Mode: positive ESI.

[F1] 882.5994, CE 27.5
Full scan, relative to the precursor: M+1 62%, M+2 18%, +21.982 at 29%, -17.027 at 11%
strong (>30%): 184.074 [C5H15NO4P+]
medium (5-30%): 86.097 [C5H12N+] 91.951
weak (<5%): 147.808
Interpretation: Likely formula C52H84NO8P ([M+H]+, ion C52H85NO8P+). (p = 0.79). Observed at 494 s.

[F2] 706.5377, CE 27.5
strong (>30%): 184.074 [C5H15NO4P+] 185.077
medium (5-30%): 186.078
weak (<5%): 86.096 [C5H12N+] 87.100 91.950 91.955 125.000 187.082 481.484 623.428
Interpretation: Ion formula probably C38H77NO8P+. This ion alone may not settle the call. (p = 0.56) The spectrum may be mixed. Observed at 503 s.

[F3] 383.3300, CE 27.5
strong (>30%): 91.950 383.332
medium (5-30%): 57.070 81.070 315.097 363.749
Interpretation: By mass alone: 81.070 C6H9+, 57.070 C4H9+. No formula scored well. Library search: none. Observed at 511 s.

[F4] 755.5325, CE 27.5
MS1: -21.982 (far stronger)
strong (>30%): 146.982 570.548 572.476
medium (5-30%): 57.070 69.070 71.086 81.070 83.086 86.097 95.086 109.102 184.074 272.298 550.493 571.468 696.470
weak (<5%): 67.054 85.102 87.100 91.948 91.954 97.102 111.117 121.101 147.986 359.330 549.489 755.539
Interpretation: By mass alone: 109.102 C8H13+, 95.086 C7H11+, 86.097 C5H12N+, 83.086 C6H11+, 81.070 C6H9+, 71.086 C5H11+, 69.070 C5H9+, 57.070 C4H9+. No formula scored well. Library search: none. Observed at 519 s.

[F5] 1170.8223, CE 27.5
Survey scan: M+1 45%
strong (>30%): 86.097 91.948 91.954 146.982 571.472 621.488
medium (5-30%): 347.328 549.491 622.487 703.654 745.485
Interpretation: Ion formula probably C61H108N11O11+. Much of the strong signal is not assigned to this ion. Observed at 531 s.

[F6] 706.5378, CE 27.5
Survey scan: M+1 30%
strong (>30%): 184.074 [C5H15NO4P+]
medium (5-30%): 91.953
weak (<5%): 85.914 90.121
Interpretation: Likely formula C38H76NO8P ([M+H]+, ion C38H77NO8P+). (p = 0.82). Observed at 574 s.

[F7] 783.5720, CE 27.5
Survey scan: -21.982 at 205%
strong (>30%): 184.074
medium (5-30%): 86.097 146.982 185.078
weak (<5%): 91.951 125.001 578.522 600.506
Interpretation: Ion formula probably C42H82NNaO8P+. Likely class: Glycerophospholipids. What was isolated is the M+1 isotope of that ion. (p = 0.84). Observed at 625 s.

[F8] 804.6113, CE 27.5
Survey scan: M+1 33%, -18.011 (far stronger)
strong (>30%): 184.074 [C5H15NO4P+]
medium (5-30%): 86.097 [C5H12N+] 91.948 91.954 146.982 621.486 [C34H70O7P+]
weak (<5%): 125.117 387.711 407.764 489.391 616.580 651.546
Interpretation: Ion formula probably C44H87NO9P+. This ion alone may not settle the call. (p = 0.78). Observed at 632 s.

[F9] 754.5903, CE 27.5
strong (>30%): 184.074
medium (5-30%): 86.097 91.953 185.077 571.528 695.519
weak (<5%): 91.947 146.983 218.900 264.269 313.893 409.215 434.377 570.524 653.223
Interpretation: Ion formula probably C41H83N2NaO6P+. Likely class: Sphingolipids. What was isolated is the M+1 isotope of that ion. (p = 0.90) The spectrum may be mixed. Observed at 632 s.

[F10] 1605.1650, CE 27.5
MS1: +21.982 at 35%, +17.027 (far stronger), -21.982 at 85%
strong (>30%): 184.074 [C5H15NO4P+]
medium (5-30%): 146.982 185.078 599.506 625.514 649.516 650.524 723.502 773.515 832.587
weak (<5%): 123.199 125.000 152.663 167.935 171.454 198.090 213.888 303.781 350.529 398.181 401.149 425.650 531.777 867.795
Interpretation: Ion formula probably C90H164N3O16P2+. Observed at 649 s.

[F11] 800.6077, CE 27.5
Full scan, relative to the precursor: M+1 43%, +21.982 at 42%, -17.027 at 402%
strong (>30%): 184.074 [C5H15NO4P+]
medium (5-30%): 86.097 [C5H12N+] 91.953 185.078
weak (<5%): 83.083 115.027 144.948 186.079 192.829 193.010 198.090 314.738 530.467 750.447
Interpretation: Likely formula C45H86NO8P ([M+H]+, ion C45H87NO8P+). Likely class: Glycerophospholipids. (p = 0.87). Observed at 691 s.

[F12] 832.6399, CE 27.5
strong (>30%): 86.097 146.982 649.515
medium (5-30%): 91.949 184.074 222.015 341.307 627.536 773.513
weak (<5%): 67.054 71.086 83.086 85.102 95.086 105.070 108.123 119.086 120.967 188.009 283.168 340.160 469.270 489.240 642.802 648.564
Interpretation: The ion is C47H89N2NaO6P+. Likely class: Sphingolipids. What was isolated is the M+1 isotope of that ion. (p = 0.94) The spectrum may be mixed. Observed at 694 s.

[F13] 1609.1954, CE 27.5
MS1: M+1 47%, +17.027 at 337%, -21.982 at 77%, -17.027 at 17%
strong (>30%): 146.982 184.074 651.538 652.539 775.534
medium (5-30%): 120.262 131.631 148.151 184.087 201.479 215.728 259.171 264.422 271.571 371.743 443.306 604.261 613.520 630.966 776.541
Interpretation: The ion is C90H168N3O16P2+. This ion alone may not settle the call. Much of the strong signal is not assigned to this ion. Observed at 713 s.

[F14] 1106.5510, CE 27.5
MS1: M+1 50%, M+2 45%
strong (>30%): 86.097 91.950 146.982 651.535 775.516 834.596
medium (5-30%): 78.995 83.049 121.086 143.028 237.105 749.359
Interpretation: By mass alone: 121.086 C5H13O3+, 86.097 C5H12N+. Often a marker: 86.097 (leucine or isoleucine immonium); isomers are possible. No formula scored well. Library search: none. Observed at 719 s.

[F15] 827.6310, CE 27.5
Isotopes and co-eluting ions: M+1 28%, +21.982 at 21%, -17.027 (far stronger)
strong (>30%): 184.074 [C5H15NO4P+]
medium (5-30%): 91.949 185.077
weak (<5%): 86.097 123.150 157.046 186.078 258.912 369.401 779.361
Interpretation: Ion formula probably C46H88N2O8P+. (p = 0.52). Observed at 737 s.

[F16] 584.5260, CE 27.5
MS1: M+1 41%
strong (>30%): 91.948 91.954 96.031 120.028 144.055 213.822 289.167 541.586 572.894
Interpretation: Likely inorganic or metal-containing ion. (p = 0.65). Observed at 740 s.

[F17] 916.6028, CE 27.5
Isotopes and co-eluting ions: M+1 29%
strong (>30%): 86.097 [C5H12N+] 91.950 146.982 [C2H5NaO4P+] 651.536
medium (5-30%): 91.956 200.063 266.994 309.280 363.661 456.011 734.177 775.525 834.588
Interpretation: Ion formula probably C50H88NNaO10P+. This ion alone may not settle the call. (p = 0.66). Observed at 755 s.

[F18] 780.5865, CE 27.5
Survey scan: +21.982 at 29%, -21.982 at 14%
strong (>30%): 69.070 [C5H9+] 83.086 [C6H11+] 86.097 [C5H12N+] 91.953 97.102 [C7H13+] 146.982 184.075 597.484 [C32H70O7P+]
medium (5-30%): 57.070 [C4H9+] 71.086 [C5H11+] 81.070 [C6H9+] 95.086 [C7H11+] 111.117 [C8H15+] 122.916 210.878 219.170 222.273 224.279 231.049 262.852 409.747
Interpretation: Ion formula probably C45H83NO7P+. Likely class: Glycerophospholipids. This scan alone may not settle the call. (p = 0.79). Observed at 768 s.

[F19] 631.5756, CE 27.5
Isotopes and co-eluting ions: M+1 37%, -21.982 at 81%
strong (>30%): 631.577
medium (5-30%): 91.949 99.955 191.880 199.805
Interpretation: Likely inorganic or metal-containing ion. (p = 0.65). Observed at 771 s.

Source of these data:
Acquired on: Thermo Q Exactive Orbitrap
Study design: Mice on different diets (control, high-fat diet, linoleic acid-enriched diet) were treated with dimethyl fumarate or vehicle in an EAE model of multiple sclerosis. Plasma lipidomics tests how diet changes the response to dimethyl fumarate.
This injection: run type: pooled QC; chromatography: Reversed phase; Thermo Acclaim C30 (150 x 2.1mm,3um); material: Blood (plasma)
Project: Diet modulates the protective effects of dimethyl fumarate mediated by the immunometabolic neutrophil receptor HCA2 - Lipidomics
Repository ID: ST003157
